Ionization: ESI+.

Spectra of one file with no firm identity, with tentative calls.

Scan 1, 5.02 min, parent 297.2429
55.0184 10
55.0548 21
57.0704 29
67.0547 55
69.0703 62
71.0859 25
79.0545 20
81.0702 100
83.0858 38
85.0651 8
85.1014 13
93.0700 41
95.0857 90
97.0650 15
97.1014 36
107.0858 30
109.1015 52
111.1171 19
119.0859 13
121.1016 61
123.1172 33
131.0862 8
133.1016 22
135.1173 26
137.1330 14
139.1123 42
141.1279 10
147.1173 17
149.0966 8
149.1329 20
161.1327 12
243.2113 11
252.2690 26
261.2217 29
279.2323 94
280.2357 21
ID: Precursor loses H2O to 279.2323, 2 H2O to 261.2217, 3 H2O to 243.2113. Main product ions: 279.2323 C18H31O2+, 81.0702 C6H9+. Probably FA 18:2;O, C18H32O3, as [M+H]+. Estimated probability 0.86.

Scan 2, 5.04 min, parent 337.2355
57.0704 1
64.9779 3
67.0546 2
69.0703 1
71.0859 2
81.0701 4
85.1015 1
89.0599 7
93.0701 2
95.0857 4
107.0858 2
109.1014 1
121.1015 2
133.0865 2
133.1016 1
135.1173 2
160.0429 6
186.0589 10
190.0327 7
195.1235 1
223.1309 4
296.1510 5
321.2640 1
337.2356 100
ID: Likely formula C18H34O4 ([M+Na]+, ion C18H34NaO4+). This ion alone may not settle the call. Estimated probability 0.91.

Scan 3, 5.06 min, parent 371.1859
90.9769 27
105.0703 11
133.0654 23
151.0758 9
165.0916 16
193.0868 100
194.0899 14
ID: Fragment formulas: 193.0868 C11H13O3+, 133.0654 C9H9O+. Tentatively C=CCc1cc(OC)c(OC(C)C(O)c2ccc(OC)c(OC)c2)c(OC)c1 or a related isomer (C22H28O6, [M+H-H2O]+). Estimated probability 0.52.
Candidates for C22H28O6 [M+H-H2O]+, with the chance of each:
- 35% C=CCc1cc(OC)c(OC(C)C(O)c2ccc(OC)c(OC)c2)c(OC)c1
- 9% C=CCc1cc(OC)c(OC(C)C(OC)c2ccc(O)c(OC)c2)c(OC)c1
- 56% something else

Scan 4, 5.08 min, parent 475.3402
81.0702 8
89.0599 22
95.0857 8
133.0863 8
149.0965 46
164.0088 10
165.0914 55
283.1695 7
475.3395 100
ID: Small ions: 149.0965 C10H13O+, 133.0863 C6H13O3+, 95.0857 C7H11+, 89.0599 C4H9O2+, 81.0702 C6H9+. Possible markers: 89.0599 (polyethylene glycol unit). No confident formula. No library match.

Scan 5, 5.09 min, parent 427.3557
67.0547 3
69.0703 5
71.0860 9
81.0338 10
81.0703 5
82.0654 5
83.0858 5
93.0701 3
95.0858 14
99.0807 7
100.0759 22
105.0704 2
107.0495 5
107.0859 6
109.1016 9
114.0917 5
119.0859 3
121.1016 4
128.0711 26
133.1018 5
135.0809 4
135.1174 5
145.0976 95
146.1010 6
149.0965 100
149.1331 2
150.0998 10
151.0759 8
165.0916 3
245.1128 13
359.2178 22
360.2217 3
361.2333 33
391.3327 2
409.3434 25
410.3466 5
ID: Small ions: 149.0965 C10H13O+, 145.0976 C6H13N2O2+, 128.0711 C6H10NO2+, 100.0759 C5H10NO+, 95.0858 C7H11+. No confident formula. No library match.

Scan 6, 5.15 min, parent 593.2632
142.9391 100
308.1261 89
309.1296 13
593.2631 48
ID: The ion is C34H38N2NaO6+. This ion alone may not settle the call.

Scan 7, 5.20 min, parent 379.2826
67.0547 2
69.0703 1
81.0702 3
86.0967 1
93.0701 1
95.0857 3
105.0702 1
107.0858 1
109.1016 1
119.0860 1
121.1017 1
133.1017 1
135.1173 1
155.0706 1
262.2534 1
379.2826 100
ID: Small ions: 121.1017 C9H13+, 109.1016 C8H13+, 95.0857 C7H11+, 81.0702 C6H9+, 67.0547 C5H7+. No confident formula. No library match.

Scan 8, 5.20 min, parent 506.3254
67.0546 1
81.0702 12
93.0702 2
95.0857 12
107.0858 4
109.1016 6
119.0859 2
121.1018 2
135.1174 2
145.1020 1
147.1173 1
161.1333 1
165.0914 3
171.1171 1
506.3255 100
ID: Candidate ion formulas, none certain: C25H49NO7P+, score 0.50. The first would be C25H48NO7P as [M+H]+. If C25H49NO7P+: fragments: 109.1016 C8H13+, 107.0858 C8H11+, 95.0857 C7H11+, 81.0702 C6H9+. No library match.

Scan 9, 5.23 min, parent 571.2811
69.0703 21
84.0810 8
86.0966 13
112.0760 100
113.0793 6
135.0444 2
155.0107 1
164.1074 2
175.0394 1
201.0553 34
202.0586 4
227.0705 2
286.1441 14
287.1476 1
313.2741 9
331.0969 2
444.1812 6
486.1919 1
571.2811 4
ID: Main product ions: 286.1441 C17H20NO3+, 201.0553 C12H9O3+, 112.0760 C6H10NO+, 86.0966 C5H12N+, 84.0810 C5H10N+, 69.0703 C5H9+. Likely formula C34H38N2O6 ([M+H]+, ion C34H39N2O6+). Class: Benzodioxoles. Estimated probability 0.99.
Candidates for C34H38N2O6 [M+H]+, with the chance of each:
- 15% O=C(C=CC1C(c2ccc3c(c2)OCO3)C(C=CC(=O)N2CCCCC2)C1c1ccc2c(c1)OCO2)N1CCCCC1
- 11% Pipercyclobutanamide A(rel), O=C(C=CC1C(C=Cc2ccc3c(c2)OCO3)C(C(=O)N2CCCCC2)C1c1ccc2c(c1)OCO2)N1CCCCC1
- 9% O=C(C=CC1C(c2ccc3c(c2)OCO3)C=CC(C(=O)N2CCCCC2)C1c1ccc2c(c1)OCO2)N1CCCCC1
- 4% O=C(C1C(C=Cc2ccc3c(c2)OCO3)C(C=Cc2ccc3c(c2)OCO3)C1C(=O)N1CCCCC1)N1CCCCC1
- 3% O=C(C1C=CC(c2ccc3c(c2)OCO3)C(C=Cc2ccc3c(c2)OCO3)C1C(=O)N1CCCCC1)N1CCCCC1
- 58% something else

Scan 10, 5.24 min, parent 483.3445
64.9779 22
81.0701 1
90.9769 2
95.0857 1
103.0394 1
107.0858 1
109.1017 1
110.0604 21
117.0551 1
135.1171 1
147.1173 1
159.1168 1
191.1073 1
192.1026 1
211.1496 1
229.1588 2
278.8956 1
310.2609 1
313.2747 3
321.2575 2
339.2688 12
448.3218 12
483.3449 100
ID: Small ions: 147.1173 C11H15+, 110.0604 C6H8NO+. No confident formula. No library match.

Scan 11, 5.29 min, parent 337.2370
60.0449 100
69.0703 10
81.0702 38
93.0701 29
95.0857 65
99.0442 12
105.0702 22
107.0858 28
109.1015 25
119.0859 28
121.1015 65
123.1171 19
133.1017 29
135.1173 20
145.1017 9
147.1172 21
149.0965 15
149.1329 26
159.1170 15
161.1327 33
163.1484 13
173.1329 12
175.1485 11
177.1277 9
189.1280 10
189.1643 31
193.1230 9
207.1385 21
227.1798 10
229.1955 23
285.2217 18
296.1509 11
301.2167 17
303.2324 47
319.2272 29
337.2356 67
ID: Precursor loses H2O to 319.2272, 2 H2O to 301.2167. Small ions: 161.1327 C12H17+, 121.1015 C9H13+, 95.0857 C7H11+, 81.0702 C6H9+, 60.0449 C2H6NO+. No confident formula. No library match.

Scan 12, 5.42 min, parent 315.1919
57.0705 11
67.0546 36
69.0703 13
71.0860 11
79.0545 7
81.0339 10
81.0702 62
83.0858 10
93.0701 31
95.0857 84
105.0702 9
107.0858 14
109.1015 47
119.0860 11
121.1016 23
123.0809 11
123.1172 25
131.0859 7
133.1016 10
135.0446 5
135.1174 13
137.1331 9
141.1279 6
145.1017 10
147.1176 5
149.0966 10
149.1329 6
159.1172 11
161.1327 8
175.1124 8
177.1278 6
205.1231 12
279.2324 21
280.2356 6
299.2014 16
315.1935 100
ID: Tentative composition C15H27N2O5+. The call may need more than this one scan. Estimated probability 0.56.

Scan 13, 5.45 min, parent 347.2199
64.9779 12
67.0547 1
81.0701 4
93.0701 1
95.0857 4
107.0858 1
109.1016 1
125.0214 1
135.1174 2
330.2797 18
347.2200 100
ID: The ion is C19H32NaO4+. This ion alone may not settle the call.

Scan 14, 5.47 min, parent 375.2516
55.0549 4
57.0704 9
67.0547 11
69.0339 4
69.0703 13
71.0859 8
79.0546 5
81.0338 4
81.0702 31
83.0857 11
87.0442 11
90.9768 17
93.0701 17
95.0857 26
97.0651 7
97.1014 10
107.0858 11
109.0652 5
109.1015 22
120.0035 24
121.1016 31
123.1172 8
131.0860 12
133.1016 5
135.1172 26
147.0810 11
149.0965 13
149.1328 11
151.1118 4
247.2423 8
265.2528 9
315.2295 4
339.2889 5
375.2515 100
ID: Small ions: 135.1172 C10H15+, 121.1016 C9H13+, 109.1015 C8H13+, 95.0857 C7H11+, 81.0702 C6H9+. No confident formula. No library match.

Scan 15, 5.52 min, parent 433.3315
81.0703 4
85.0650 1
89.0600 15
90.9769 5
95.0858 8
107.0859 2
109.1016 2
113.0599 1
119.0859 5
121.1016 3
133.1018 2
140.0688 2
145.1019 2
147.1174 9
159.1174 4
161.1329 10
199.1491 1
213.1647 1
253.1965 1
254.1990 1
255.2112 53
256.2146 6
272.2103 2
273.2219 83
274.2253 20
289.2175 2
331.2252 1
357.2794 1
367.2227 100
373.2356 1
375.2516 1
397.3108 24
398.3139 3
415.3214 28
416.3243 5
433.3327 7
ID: Precursor loses H2O to 415.3214, 2 H2O to 397.3108. Peaks explained: 415.3214 C27H43O3+, 273.2219 C19H29O+, 255.2112 C19H27+. The ion is C27H45O4+. Estimated probability 1.00.

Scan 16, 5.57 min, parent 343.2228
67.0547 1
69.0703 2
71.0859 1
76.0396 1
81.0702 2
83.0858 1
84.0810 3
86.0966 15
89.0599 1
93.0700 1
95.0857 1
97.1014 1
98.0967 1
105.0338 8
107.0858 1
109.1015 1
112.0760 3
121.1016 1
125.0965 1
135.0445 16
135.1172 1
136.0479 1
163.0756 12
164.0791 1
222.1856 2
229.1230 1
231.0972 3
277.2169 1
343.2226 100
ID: Small ions: 112.0760 C6H10NO+, 86.0966 C5H12N+, 84.0810 C5H10N+, 81.0702 C6H9+, 69.0703 C5H9+. Possible markers: 86.0966 (leucine or isoleucine immonium), 84.0810 (lysine or pipecolate immonium). No confident formula. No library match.
